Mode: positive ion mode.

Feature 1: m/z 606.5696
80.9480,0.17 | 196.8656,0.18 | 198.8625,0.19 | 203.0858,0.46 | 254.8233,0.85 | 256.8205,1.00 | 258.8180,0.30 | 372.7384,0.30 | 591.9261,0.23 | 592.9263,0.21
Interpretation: Likely inorganic or metal-containing ion. Confidence 0.80. Retention 102 s. CE 23.

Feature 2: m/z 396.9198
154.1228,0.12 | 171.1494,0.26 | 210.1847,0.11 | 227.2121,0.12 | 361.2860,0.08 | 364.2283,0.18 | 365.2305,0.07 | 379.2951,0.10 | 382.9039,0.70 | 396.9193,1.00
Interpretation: Formula: undetermined. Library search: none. The spectrum may be mixed. Retention 104 s. CE 23.

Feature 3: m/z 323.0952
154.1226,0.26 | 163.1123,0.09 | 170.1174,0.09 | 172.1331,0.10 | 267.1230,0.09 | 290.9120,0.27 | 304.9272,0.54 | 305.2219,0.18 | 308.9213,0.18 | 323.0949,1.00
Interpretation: Formula: undetermined. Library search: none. Retention 116 s. CE 23.

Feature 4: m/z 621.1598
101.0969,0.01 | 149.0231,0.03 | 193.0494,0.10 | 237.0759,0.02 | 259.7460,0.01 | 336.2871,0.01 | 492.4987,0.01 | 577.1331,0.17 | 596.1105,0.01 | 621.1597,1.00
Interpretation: Formula candidates: C32H29O13+ (67% of fragment height). If right, neutral C32H28O13, [M+H]+. Assuming C32H29O13+: fragments: 577.1331 C30H25O12+, 237.0759 C12H13O5+, 193.0494 C10H9O4+, 149.0231 C8H5O3+, 101.0969 C6H13O+. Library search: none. Retention 133 s. CE 23.

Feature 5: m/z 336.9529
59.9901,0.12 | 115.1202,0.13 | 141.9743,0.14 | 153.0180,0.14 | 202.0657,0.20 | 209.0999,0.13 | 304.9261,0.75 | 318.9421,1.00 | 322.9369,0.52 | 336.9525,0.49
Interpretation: Likely inorganic or metal-containing ion. Confidence 0.80. Retention 136 s. CE 23.

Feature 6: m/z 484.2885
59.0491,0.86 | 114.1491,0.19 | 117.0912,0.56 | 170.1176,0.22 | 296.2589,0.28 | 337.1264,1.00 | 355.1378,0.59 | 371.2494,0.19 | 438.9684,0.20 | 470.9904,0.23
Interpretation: Formula: undetermined. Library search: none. The spectrum may be mixed. Retention 136 s. CE 23.

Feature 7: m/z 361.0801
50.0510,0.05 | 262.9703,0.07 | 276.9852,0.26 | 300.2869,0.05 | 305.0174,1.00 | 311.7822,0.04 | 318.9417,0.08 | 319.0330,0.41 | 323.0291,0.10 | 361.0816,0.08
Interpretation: Likely metal adduct ion. Confidence 0.75. Retention 139 s. CE 23.

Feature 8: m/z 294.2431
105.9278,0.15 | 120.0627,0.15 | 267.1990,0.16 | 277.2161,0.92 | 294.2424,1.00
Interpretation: Best ion formula, uncertain: C18H32NO2+. Confidence 0.86. Retention 149 s. CE 23.
Fragment ions: 294.2424 C18H32NO2+ (precursor); 277.2161 C18H29O2+ loss of NH3

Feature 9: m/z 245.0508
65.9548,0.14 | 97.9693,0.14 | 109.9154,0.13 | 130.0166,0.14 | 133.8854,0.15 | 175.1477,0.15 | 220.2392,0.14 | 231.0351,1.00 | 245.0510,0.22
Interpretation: Formula candidates: C10H14ClN2OS+ (38% of fragment height). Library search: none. Retention 161 s. CE 23.

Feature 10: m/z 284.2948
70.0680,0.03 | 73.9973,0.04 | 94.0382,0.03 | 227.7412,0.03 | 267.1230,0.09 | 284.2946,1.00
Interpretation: Best ion formula, uncertain: C18H38NO+. Retention 167 s. CE 23.

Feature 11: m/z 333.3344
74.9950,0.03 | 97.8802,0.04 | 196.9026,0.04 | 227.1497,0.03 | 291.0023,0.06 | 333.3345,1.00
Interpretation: The ion is C23H42N+. What was isolated is the M+1 isotope of that ion. The spectrum may be mixed. Retention 172 s. CE 23.

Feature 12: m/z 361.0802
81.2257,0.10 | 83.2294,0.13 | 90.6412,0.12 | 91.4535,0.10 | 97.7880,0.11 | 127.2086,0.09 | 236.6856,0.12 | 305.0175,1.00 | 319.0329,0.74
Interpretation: Likely metal adduct ion. Confidence 0.75. The spectrum may be mixed. Retention 182 s. CE 23.

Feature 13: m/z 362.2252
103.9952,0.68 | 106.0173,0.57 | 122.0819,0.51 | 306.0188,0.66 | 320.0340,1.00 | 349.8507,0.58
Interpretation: Best ion formula, uncertain: C18H33O7+. What was isolated is the M+1 isotope of that ion. Retention 184 s. CE 23.

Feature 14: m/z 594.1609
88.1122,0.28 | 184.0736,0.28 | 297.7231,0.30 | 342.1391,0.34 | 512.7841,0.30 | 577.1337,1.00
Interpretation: Best ion formula, uncertain: C30H28NO12+. A better scan would help confirm this. Confidence 0.70. Retention 214 s. CE 23.
Fragment ions: 577.1337 C30H25O12+ loss of NH3; 184.0736 C9H12O4+•

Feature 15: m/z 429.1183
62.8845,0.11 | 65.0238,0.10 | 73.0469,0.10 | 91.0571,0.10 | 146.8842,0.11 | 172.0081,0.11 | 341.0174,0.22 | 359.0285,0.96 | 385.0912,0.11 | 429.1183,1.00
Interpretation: Likely siloxane background ion. Confidence 0.95. The spectrum may be mixed. Retention 216 s. CE 23.

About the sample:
Organism or sample type: Homo sapiens
Mass spectrometer: Thermo Orbitrap Exploris 240
Time: 48 hours post infection
Strain: HFF-hTERT fibroblasts
Treatment: HCMV infection (TB40/E-GFP)
Material: cultured fibroblast cells
This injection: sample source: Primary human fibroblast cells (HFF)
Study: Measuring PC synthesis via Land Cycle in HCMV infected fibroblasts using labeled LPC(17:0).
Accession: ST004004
